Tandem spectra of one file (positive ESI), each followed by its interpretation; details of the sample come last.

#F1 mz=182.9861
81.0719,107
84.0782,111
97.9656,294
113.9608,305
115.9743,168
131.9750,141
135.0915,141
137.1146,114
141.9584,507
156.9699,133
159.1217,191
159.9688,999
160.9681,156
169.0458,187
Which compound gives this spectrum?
Reads as inorganic or metal-containing ion. Estimated probability 0.80. Observed at 2.4 min.

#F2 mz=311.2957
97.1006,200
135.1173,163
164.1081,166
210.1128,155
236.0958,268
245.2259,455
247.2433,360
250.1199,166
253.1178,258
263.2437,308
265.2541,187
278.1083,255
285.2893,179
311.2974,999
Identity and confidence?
Tentatively the lipid FA 18:1 ethyl ester (C20H38O2, [M+H]+). Observed at 2.4 min.

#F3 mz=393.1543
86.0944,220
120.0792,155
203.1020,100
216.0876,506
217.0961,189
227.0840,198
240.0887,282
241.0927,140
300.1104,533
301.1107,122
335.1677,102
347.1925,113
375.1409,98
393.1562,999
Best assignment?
Tentative composition C16H21N6O6+. A better scan would help confirm this. Estimated probability 0.70. Observed at 2.4 min.
Assigned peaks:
393.1562 = C16H21N6O6+ precursor
375.1409 = C16H19N6O5+ (loss of H2O)
300.1104 = C14H14N5O3+ (loss of C2H7NO3)
217.0961 = C12H13N2O2+
120.0792 = C8H10N+
Possible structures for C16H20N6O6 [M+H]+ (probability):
COC(=O)NC(C(=O)OC)C(O)Cc1c(C)nc2n(C)c3nc[nH]c3c(=O)n12 0.24
not listed 0.76

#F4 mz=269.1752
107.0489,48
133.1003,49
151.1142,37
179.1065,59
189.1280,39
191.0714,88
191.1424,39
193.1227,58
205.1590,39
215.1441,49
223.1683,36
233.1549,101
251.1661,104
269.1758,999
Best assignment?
Ion C15H25O4+, likely [M+H]+ of C15H24O4; structure open. Estimated probability 0.81. Observed at 2.5 min.
Assigned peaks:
269.1758 = C15H25O4+ precursor
251.1661 = C15H23O3+ (loss of H2O)
233.1549 = C15H21O2+ (loss of 2 H2O)
223.1683 = C14H23O2+ (loss of CH2O2)
215.1441 = C15H19O+ (loss of 3 H2O)
205.1590 = C14H21O+ (loss of CH2O2 + H2O)
193.1227 = C12H17O2+ (loss of C3H8O2)
191.1424 = C13H19O+ (loss of C2H6O3)
189.1280 = C13H17O+ (loss of C2H8O3)
179.1065 = C11H15O2+ (loss of C4H10O2)
133.1003 = C10H13+
107.0489 = C7H7O+
Possible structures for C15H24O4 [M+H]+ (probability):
Deoxydihydro-artemisinin, CC1CCC2C(C)C(O)OC3OC4(C)CCC1C32O4 0.10
CC1CCC2C(C)COC3OC4(C)CCC1C32OO4 0.03
not listed 0.87

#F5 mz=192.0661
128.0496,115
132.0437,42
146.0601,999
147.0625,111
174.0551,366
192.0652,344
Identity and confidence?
Likely (2-oxo-2,3-dihydro-1H-indol-3-yl)acetic acid, O=C(O)CC1C(O)=Nc2ccccc21 (C10H9NO3, [M+H]+). Estimated probability 0.78. Observed at 2.5 min.
Assigned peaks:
192.0652 = C10H10NO3+ precursor
174.0551 = C10H8NO2+ (loss of H2O)
146.0601 = C9H8NO+ (loss of CH2O2)
132.0437 = C8H6NO+ (loss of C2H4O2)
128.0496 = C9H6N+ (loss of CH2O2 + H2O)
Possible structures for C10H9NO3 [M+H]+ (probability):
(2-oxo-2,3-dihydro-1H-indol-3-yl)acetic acid, O=C(O)CC1C(O)=Nc2ccccc21 0.78
4-hydroxy-1,2-dihydroquinoline-2-carboxylic acid, O=C(O)C1C=C(O)c2ccccc2N1 0.03
not listed 0.19

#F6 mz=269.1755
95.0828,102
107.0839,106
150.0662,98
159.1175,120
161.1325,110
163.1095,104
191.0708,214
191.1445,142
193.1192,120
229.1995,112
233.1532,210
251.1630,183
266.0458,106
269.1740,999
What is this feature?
Tentative composition C15H25O4+. Observed at 2.5 min.

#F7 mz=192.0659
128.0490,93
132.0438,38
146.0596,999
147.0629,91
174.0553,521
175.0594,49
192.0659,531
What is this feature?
Likely (2-oxo-2,3-dihydro-1H-indol-3-yl)acetic acid, O=C(O)CC1C(O)=Nc2ccccc21 (C10H9NO3, [M+H]+). Class: Indoles and derivatives. Estimated probability 0.78. Observed at 2.5 min.
Assigned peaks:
192.0659 = C10H10NO3+ precursor
174.0553 = C10H8NO2+ (loss of H2O)
146.0596 = C9H8NO+ (loss of CH2O2)
128.0490 = C9H6N+ (loss of CH2O2 + H2O)
Possible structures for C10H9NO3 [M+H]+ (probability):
(2-oxo-2,3-dihydro-1H-indol-3-yl)acetic acid, O=C(O)CC1C(O)=Nc2ccccc21 0.78
4-hydroxy-1,2-dihydroquinoline-2-carboxylic acid, O=C(O)C1C=C(O)c2ccccc2N1 0.03
not listed 0.19

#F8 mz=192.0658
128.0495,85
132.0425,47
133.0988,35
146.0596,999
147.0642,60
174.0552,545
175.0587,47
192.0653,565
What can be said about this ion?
Likely (2-oxo-2,3-dihydro-1H-indol-3-yl)acetic acid, O=C(O)CC1C(O)=Nc2ccccc21 (C10H9NO3, [M+H]+). Estimated probability 0.78. Observed at 2.5 min.
Assigned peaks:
192.0653 = C10H10NO3+ precursor
174.0552 = C10H8NO2+ (loss of H2O)
146.0596 = C9H8NO+ (loss of CH2O2)
128.0495 = C9H6N+ (loss of CH2O2 + H2O)
Possible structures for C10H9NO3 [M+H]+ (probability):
(2-oxo-2,3-dihydro-1H-indol-3-yl)acetic acid, O=C(O)CC1C(O)=Nc2ccccc21 0.78
4-hydroxy-1,2-dihydroquinoline-2-carboxylic acid, O=C(O)C1C=C(O)c2ccccc2N1 0.03
not listed 0.19

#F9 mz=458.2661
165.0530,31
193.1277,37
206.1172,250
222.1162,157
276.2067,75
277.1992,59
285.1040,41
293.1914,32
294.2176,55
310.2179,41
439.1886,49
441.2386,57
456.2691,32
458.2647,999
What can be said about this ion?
Ion C25H36N3O5+, likely [M+H]+ of C25H35N3O5; structure open. Class: Phenols. A better scan would help confirm this. Estimated probability 0.84. Observed at 2.5 min.
Assigned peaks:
458.2647 = C25H36N3O5+ precursor
441.2386 = C25H33N2O5+ (loss of NH3)
310.2179 = C21H28NO+
294.2176 = C16H28N3O2+
293.1914 = C21H25O+
277.1992 = C14H29O5+
276.2067 = C16H26N3O+
206.1172 = C12H16NO2+

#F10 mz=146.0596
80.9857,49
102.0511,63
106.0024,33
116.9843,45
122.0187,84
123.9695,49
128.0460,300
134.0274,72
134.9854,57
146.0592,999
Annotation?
Ion formula C9H8NO+; adduct and structure open. A better scan would help confirm this. Observed at 2.5 min.

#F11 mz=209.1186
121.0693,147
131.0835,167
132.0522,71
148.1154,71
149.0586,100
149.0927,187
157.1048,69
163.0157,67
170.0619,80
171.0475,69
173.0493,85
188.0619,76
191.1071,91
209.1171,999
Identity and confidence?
Ion formula C12H17O3+; adduct and structure open. A better scan would help confirm this. Observed at 2.6 min.

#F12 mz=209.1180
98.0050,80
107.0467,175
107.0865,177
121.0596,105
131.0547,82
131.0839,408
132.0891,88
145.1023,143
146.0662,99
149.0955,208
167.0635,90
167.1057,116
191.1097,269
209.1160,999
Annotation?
Ion formula C12H17O3+; adduct and structure open. Observed at 2.6 min.

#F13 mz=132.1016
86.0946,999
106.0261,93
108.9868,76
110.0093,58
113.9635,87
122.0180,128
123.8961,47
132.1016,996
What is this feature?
Ion C6H14NO2+, likely [M+H]+ of C6H13NO2; structure open. Class: Carboxylic acids and derivatives. A better scan would help confirm this. Estimated probability 0.92. Observed at 2.6 min.
Assigned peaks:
132.1016 = C6H14NO2+ precursor
86.0946 = C5H12N+ (loss of CH2O2)
Possible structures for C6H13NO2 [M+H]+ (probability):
Leucine, CC(C)CC(N)C(=O)O 0.12
Isoleucine, CCC(C)C(N)C(=O)O 0.06
not listed 0.82

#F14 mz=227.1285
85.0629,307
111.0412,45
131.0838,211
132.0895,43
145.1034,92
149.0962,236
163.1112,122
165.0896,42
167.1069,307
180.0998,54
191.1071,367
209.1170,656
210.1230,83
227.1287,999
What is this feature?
Likely 12-hydroxyjasmonic acid, O=C(O)CC1CCC(=O)C1CC=CCCO or a close isomer (C12H18O4, [M+H]+). Estimated probability 0.71. Observed at 2.6 min.
Assigned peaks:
227.1287 = C12H19O4+ precursor
209.1170 = C12H17O3+ (loss of H2O)
191.1071 = C12H15O2+ (loss of 2 H2O)
167.1069 = C10H15O2+ (loss of C2H4O2)
165.0896 = C10H13O2+ (loss of C2H6O2)
163.1112 = C11H15O+ (loss of CH2O2 + H2O)
149.0962 = C10H13O+ (loss of C2H6O3)
131.0838 = C10H11+ (loss of C2H8O4)
Possible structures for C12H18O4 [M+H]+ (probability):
12-hydroxyjasmonic acid, O=C(O)CC1CCC(=O)C1CC=CCCO 0.46
4'-hydroxyjasmonic acid, CC(O)C=CCC1C(=O)CCC1CC(=O)O 0.03
not listed 0.51

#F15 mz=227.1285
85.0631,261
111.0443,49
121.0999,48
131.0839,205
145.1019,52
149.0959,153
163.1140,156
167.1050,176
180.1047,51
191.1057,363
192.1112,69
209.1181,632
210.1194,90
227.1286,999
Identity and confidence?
Tentatively 12-hydroxyjasmonic acid, O=C(O)CC1CCC(=O)C1CC=CCCO or a related isomer (C12H18O4, [M+H]+). Estimated probability 0.70. Observed at 2.6 min.
Assigned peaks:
227.1286 = C12H19O4+ precursor
209.1181 = C12H17O3+ (loss of H2O)
191.1057 = C12H15O2+ (loss of 2 H2O)
167.1050 = C10H15O2+ (loss of C2H4O2)
149.0959 = C10H13O+ (loss of C2H6O3)
145.1019 = C11H13+ (loss of CH6O4)
131.0839 = C10H11+ (loss of C2H8O4)
121.0999 = C9H13+
111.0443 = C6H7O2+
85.0631 = C5H9O+
Possible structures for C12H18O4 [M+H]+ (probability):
12-hydroxyjasmonic acid, O=C(O)CC1CCC(=O)C1CC=CCCO 0.45
4'-hydroxyjasmonic acid, CC(O)C=CCC1C(=O)CCC1CC(=O)O 0.03
not listed 0.52

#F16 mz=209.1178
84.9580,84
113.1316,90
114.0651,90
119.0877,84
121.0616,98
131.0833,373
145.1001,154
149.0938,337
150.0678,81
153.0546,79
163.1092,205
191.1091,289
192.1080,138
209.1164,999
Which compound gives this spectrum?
Tentative composition C12H17O3+. Observed at 2.6 min.

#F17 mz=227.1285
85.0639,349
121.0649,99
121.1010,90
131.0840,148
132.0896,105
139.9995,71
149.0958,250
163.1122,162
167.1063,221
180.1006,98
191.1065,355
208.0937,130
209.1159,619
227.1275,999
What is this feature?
Tentatively 12-hydroxyjasmonic acid, O=C(O)CC1CCC(=O)C1CC=CCCO or a related isomer (C12H18O4, [M+H]+). Estimated probability 0.68. Observed at 2.6 min.
Assigned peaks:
227.1275 = C12H19O4+ precursor
209.1159 = C12H17O3+ (loss of H2O)
191.1065 = C12H15O2+ (loss of 2 H2O)
167.1063 = C10H15O2+ (loss of C2H4O2)
163.1122 = C11H15O+ (loss of CH2O2 + H2O)
149.0958 = C10H13O+ (loss of C2H6O3)
131.0840 = C10H11+ (loss of C2H8O4)
121.1010 = C9H13+
121.0649 = C8H9O+
85.0639 = C5H9O+
Possible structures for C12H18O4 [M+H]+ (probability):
12-hydroxyjasmonic acid, O=C(O)CC1CCC(=O)C1CC=CCCO 0.44
4'-hydroxyjasmonic acid, CC(O)C=CCC1C(=O)CCC1CC(=O)O 0.03
not listed 0.53

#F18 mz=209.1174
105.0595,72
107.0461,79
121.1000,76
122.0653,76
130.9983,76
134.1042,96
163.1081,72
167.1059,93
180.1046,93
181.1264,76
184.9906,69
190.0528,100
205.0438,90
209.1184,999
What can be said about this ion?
Tentative composition C12H17O3+. Observed at 2.6 min.

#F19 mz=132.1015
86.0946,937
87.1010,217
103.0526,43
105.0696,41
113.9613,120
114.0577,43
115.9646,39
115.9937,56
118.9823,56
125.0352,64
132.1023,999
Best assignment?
Ion formula C6H14NO2+; adduct and structure open. A better scan would help confirm this. Observed at 2.6 min.

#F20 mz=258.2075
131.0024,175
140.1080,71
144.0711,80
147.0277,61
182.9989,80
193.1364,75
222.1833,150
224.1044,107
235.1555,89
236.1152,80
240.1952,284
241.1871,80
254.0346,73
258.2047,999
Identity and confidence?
Tentative composition C14H28NO3+. Observed at 2.7 min.

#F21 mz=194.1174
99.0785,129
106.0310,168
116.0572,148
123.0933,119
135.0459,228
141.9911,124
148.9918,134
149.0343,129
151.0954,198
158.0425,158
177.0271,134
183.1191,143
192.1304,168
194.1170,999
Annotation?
Tentative composition C11H16NO2+. A better scan would help confirm this. Much of the strong signal is not assigned to this ion. Observed at 2.7 min.

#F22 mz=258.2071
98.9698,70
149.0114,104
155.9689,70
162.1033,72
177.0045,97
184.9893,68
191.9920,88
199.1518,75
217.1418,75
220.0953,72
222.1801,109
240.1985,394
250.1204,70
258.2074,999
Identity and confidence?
Tentative composition C14H28NO3+. A better scan would help confirm this. Observed at 2.7 min.

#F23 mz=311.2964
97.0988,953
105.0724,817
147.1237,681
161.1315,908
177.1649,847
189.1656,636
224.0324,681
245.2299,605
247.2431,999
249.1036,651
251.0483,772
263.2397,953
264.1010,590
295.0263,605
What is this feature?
Tentative composition C20H39O2+. A better scan would help confirm this. Much of the strong signal is not assigned to this ion. Observed at 2.7 min.

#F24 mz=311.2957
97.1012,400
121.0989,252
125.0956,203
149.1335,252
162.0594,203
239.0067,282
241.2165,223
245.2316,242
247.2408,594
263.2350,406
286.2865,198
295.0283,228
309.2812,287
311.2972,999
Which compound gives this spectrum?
Tentative composition C20H39O2+. Observed at 2.8 min.

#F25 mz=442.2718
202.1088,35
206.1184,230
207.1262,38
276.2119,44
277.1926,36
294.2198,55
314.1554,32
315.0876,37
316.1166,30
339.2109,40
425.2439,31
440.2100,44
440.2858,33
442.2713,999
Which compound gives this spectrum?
Ion C25H36N3O4+, likely [M+H]+ of C25H35N3O4; structure open. A better scan would help confirm this. Estimated probability 0.82. Observed at 2.8 min.
Assigned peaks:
442.2713 = C25H36N3O4+ precursor
425.2439 = C25H33N2O4+ (loss of NH3)
314.1554 = C22H20NO+
206.1184 = C12H16NO2+
202.1088 = C9H16NO4+
Possible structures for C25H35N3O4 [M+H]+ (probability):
NCCCCN(CCCNC(=O)CCc1ccc(O)cc1)C(=O)CCc1ccc(O)cc1 (in silico) 0.10
O=C(CCc1ccc(O)cc1)NCCCCNCCCNC(=O)CCc1ccc(O)cc1 (in silico) 0.04
not listed 0.86

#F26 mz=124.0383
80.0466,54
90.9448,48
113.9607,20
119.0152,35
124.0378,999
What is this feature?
Tentative composition C6H6NO2+. A better scan would help confirm this. Observed at 2.8 min.

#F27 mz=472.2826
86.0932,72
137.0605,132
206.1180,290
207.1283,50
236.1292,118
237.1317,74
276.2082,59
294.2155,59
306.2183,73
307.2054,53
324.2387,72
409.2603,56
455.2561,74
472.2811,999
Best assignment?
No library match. Candidate ion formulas, none certain: C23H42N3O5S+ 0.33; C26H38N3O5+ 0.16. Losses from the precursor: NH3 to 455.2561. Observed at 2.8 min.

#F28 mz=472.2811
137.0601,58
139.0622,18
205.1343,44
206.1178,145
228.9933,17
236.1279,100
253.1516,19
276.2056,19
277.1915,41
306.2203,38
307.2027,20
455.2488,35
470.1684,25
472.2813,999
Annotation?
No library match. Candidate ion formulas, none certain: C26H38N3O5+ 0.14. Observed at 2.8 min.

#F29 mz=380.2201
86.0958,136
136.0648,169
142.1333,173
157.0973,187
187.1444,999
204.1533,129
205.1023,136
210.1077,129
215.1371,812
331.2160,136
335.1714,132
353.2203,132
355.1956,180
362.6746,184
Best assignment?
Ion C19H30N3O5+, likely [M+H]+ of C19H29N3O5; structure open. A better scan would help confirm this. Estimated probability 0.79. Observed at 2.9 min.
Assigned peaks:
215.1371 = C10H19N2O3+
210.1077 = C6H16N3O5+
205.1023 = C16H13+
187.1444 = C9H19N2O2+
157.0973 = C7H13N2O2+
142.1333 = C7H16N3+
86.0958 = C5H12N+
Possible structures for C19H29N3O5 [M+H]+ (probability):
Thr-Leu-Phe, CC(C)CC(NC(=O)C(N)C(C)O)C(=O)NC(Cc1ccccc1)C(=O)O 0.18
Thr-Ile-Phe, CCC(C)C(NC(=O)C(N)C(C)O)C(=O)NC(Cc1ccccc1)C(=O)O 0.17
Leu-Thr-Phe, CC(C)CC(N)C(=O)NC(C(=O)NC(Cc1ccccc1)C(=O)O)C(C)O 0.03
not listed 0.62

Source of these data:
Sample origin: Mus musculus
Mass spectrometer: maXis
This injection: extract: ethanol-water (9:1); genotype: Iga knockout; material: feces; antibiotics: none; method: reverse phase C18, ESI positive, maXis Impact HD; health: NASH, adenomas, no IgA; treatment: normal chow diet; strain: C57Bl/6; time: 11 months
Data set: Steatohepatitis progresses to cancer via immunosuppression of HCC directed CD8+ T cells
